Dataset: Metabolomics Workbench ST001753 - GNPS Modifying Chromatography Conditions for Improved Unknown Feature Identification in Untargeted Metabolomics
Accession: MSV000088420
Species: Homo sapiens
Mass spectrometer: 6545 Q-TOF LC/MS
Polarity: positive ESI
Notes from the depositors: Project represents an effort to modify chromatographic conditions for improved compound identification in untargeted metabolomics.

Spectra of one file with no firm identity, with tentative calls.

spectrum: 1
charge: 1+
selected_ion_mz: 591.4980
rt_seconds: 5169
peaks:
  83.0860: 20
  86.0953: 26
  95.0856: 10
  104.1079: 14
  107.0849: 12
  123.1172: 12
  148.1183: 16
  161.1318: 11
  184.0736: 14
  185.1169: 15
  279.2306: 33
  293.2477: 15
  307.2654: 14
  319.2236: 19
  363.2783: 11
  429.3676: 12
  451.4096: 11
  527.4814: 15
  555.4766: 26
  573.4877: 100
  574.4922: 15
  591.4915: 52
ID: Neutral losses: H2O to 573.4877, 2 H2O to 555.4766, CH2O2 + H2O to 527.4814. Fragments with one fitting formula: 161.1318 C12H17+, 123.1172 C9H15+, 107.0849 C8H11+, 95.0856 C7H11+, 83.0860 C6H11+. No confident formula. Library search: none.

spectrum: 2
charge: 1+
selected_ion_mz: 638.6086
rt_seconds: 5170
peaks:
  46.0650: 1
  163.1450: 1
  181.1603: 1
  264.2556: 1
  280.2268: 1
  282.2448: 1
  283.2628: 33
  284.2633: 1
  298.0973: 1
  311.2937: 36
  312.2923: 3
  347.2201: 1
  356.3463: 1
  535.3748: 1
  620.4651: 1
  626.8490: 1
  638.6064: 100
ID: Tentative composition C40H80NO4+. (p = 0.84).
Peak formulas, by exact mass: m/z 638.6064 C40H80NO4+ (precursor); m/z 311.2937 C20H39O2+; m/z 283.2628 C18H35O2+

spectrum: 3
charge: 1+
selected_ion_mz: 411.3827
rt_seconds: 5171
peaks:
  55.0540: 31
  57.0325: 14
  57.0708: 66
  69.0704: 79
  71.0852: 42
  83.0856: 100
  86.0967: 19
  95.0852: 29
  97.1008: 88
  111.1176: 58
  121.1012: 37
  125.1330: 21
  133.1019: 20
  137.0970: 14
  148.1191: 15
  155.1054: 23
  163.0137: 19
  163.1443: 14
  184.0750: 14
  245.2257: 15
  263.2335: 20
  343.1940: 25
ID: Fragments with one fitting formula: 163.1443 C7H19N2O2+, 121.1012 C9H13+, 97.1008 C7H13+, 95.0852 C7H11+, 86.0967 C5H12N+, 83.0856 C6H11+, 71.0852 C5H11+, 69.0704 C5H9+, 55.0540 C4H7+. No confident formula. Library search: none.

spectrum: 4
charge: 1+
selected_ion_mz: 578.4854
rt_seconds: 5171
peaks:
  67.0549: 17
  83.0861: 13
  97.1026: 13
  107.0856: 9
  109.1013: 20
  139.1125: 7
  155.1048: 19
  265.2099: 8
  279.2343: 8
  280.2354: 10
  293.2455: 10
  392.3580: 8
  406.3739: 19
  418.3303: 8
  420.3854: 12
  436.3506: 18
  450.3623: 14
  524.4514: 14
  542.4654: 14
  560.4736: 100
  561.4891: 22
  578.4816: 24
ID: Neutral losses: H2O to 560.4736, 2 H2O to 542.4654. Fragments with one fitting formula: 109.1013 C8H13+, 107.0856 C8H11+. No confident formula. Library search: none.

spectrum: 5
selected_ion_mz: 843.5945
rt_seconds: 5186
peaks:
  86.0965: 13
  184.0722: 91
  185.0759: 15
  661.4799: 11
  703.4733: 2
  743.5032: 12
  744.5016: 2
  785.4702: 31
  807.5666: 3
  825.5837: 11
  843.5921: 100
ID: Neutral losses: H2O to 825.5837. Fragments with one fitting formula: 86.0965 C5H12N+. No confident formula. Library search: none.

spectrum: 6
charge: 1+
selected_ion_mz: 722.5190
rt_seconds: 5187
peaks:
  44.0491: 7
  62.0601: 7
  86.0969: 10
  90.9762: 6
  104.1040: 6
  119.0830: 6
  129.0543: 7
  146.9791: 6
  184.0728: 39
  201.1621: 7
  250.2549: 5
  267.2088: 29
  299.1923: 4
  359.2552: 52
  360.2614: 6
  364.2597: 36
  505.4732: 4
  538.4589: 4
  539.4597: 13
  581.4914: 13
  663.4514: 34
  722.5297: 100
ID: Fragments with one fitting formula: 129.0543 C6H9O3+, 86.0969 C5H12N+, 62.0601 C2H8NO+, 44.0491 C2H6N+. No confident formula. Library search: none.

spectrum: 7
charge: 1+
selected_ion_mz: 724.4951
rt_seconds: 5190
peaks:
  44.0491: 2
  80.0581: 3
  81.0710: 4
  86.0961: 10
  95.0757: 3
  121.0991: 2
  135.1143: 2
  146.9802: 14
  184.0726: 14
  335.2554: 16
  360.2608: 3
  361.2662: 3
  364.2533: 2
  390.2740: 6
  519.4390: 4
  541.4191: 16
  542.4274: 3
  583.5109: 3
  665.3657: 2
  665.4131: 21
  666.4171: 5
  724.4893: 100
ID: Fragments with one fitting formula: 86.0961 C5H12N+, 44.0491 C2H6N+. No confident formula. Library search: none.

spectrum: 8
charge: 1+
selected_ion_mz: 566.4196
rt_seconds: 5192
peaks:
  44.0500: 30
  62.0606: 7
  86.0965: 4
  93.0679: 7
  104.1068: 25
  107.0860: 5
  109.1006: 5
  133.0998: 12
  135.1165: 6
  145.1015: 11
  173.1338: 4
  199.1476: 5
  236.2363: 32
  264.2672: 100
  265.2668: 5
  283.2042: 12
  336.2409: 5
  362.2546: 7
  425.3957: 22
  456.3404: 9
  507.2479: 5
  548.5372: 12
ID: Tentative composition C36H56NO4+. (p = 0.60).
Peak formulas, by exact mass: m/z 283.2042 C20H27O+; m/z 264.2672 C18H34N+; m/z 236.2363 C16H30N+; m/z 199.1476 C15H19+; m/z 145.1015 C11H13+; m/z 135.1165 C10H15+; m/z 109.1006 C8H13+; m/z 107.0860 C8H11+; m/z 104.1068 C5H14NO+; m/z 86.0965 C5H12N+; m/z 62.0606 C2H8NO+; m/z 44.0500 C2H6N+

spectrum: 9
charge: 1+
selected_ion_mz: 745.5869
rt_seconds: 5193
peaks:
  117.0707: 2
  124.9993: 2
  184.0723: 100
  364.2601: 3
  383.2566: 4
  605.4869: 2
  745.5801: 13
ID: C41H82N2O7P+; most likely C41H81N2O7P as [M+H]+. No structure assigned. (p = 0.77).
Peak formulas, by exact mass: m/z 745.5801 C41H82N2O7P+ (precursor); m/z 383.2566 C25H35O3+; m/z 184.0723 C5H15NO4P+

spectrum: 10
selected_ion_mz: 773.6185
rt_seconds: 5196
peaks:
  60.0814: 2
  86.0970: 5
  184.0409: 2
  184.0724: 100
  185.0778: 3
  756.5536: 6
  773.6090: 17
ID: Likely the lipid SM 38:2;O3 (C43H85N2O7P, [M+H]+). (p = 0.86).
Peak formulas, by exact mass: m/z 773.6090 C43H86N2O7P+ (precursor); m/z 184.0724 C5H15NO4P+; m/z 86.0970 C5H12N+

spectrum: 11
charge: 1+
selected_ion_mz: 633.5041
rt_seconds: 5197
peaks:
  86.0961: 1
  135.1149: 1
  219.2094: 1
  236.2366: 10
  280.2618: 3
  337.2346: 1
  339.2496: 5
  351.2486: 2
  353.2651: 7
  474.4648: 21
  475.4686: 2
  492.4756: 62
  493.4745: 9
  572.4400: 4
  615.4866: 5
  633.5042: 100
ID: A weak lead: HexCer 28:1;O2, C34H65NO8, [M+NH4]+. (p = 0.58).
Peak formulas, by exact mass: m/z 633.5042 C34H69N2O8+ (precursor); m/z 492.4756 C32H62NO2+; m/z 474.4648 C32H60NO+; m/z 353.2651 C16H37N2O6+; m/z 339.2496 C15H35N2O6+; m/z 280.2618 C18H34NO+; m/z 236.2366 C16H30N+

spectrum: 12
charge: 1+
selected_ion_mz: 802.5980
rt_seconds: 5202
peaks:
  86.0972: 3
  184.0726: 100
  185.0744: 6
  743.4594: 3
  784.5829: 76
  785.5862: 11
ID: Tentative composition C44H85NO9P+. (p = 0.63).
Peak formulas, by exact mass: m/z 784.5829 C44H83NO8P+ (loss of H2O); m/z 184.0726 C5H15NO4P+

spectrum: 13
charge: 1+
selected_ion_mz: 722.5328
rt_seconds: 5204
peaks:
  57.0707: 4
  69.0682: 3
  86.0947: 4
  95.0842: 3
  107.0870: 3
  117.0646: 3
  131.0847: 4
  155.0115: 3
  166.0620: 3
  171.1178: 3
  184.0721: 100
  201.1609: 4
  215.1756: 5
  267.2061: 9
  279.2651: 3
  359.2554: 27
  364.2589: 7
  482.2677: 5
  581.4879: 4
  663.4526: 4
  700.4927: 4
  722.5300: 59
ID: A weak lead: PS O-32:0, C38H76NO9P, [M+H]+. (p = 0.58).
Peak formulas, by exact mass: m/z 722.5300 C38H77NO9P+ (precursor); m/z 364.2589 C18H39NO4P+; m/z 184.0721 C5H15NO4P+; m/z 131.0847 C10H11+; m/z 57.0707 C4H9+

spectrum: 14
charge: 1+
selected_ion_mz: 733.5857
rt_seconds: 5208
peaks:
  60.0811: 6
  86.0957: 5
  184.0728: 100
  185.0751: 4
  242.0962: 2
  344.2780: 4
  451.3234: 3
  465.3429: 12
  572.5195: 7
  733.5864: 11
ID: Tentative composition C40H82N2O7P+. (p = 0.51).
Peak formulas, by exact mass: m/z 733.5864 C40H82N2O7P+ (precursor); m/z 465.3429 C23H50N2O5P+; m/z 184.0728 C5H15NO4P+; m/z 86.0957 C5H12N+; m/z 60.0811 C3H10N+

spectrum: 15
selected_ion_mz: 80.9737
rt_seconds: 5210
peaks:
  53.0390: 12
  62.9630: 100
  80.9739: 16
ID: Tentative composition CH2ClO2+. (p = 0.89).
Peak formulas, by exact mass: m/z 80.9739 CH2ClO2+ (precursor); m/z 62.9630 CClO+ (loss of H2O)
Chance of each structure for CHClO2 [M+H]+: Chloroformic acid, O=C(O)Cl: 43%; other: 57%

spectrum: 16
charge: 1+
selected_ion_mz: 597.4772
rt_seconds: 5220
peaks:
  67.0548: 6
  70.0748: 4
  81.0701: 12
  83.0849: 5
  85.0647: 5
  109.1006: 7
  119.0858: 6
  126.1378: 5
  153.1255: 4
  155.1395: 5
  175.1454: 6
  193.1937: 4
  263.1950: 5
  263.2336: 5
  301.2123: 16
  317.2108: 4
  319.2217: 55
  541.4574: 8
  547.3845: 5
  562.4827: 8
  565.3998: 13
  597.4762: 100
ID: Fragments with one fitting formula: 119.0858 C9H11+, 109.1006 C8H13+, 85.0647 C5H9O+, 83.0849 C6H11+, 81.0701 C6H9+. No confident formula. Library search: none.

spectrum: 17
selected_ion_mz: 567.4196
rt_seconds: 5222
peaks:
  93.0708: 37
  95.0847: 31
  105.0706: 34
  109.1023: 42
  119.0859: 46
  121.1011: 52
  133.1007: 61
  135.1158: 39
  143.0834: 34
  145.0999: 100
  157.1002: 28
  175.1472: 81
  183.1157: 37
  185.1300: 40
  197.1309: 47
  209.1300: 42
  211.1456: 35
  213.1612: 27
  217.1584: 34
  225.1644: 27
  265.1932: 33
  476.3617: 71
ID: Fragments with one fitting formula: 157.1002 C12H13+, 133.1007 C10H13+, 121.1011 C9H13+, 119.0859 C9H11+, 95.0847 C7H11+. No confident formula. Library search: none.

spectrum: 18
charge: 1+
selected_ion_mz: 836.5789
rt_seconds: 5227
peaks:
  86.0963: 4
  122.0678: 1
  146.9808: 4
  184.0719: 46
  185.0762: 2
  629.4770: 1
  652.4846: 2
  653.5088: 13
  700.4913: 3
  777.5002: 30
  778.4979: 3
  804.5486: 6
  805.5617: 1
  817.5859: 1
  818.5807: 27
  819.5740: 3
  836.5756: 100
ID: Tentative composition C47H83NO9P+.
Peak formulas, by exact mass: m/z 836.5756 C47H83NO9P+ (precursor); m/z 804.5486 C46H79NO8P+ (loss of CH4O); m/z 778.4979 C43H73NO9P+ (loss of C4H10); m/z 653.5088 C35H74O8P+; m/z 184.0719 C5H15NO4P+; m/z 86.0963 C5H12N+

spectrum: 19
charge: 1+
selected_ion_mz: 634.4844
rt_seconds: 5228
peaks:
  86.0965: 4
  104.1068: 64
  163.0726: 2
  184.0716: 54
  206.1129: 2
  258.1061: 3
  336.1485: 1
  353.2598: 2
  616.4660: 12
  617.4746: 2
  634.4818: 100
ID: Fragments with one fitting formula: 104.1068 C5H14NO+, 86.0965 C5H12N+. No confident formula. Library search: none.

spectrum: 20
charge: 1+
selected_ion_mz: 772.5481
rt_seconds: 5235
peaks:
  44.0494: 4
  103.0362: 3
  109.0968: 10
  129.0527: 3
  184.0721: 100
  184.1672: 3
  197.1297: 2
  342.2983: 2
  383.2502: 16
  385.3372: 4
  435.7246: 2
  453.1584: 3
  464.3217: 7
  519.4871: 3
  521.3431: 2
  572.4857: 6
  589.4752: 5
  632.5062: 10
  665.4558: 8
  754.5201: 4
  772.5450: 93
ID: Likely the lipid PC 34:3;O (C42H78NO9P, [M+H]+). (p = 0.79).
Peak formulas, by exact mass: m/z 772.5450 C42H79NO9P+ (precursor); m/z 572.4857 C33H66NO6+; m/z 184.0721 C5H15NO4P+

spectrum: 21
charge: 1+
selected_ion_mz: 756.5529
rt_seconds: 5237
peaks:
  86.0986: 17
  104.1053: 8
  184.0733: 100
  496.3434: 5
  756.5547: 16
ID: C42H79NO8P+; most likely C42H78NO8P as [M+H]+. No structure assigned. Class: Glycerophospholipids. (p = 0.87).
Peak formulas, by exact mass: m/z 756.5547 C42H79NO8P+ (precursor); m/z 184.0733 C5H15NO4P+

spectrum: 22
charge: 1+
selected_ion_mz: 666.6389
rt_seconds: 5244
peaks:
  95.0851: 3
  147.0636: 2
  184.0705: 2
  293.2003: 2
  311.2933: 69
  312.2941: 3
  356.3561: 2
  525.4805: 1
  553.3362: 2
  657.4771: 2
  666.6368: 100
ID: Candidate ion formulas, none certain: C42H84NO4+ (35% of fragment height). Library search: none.
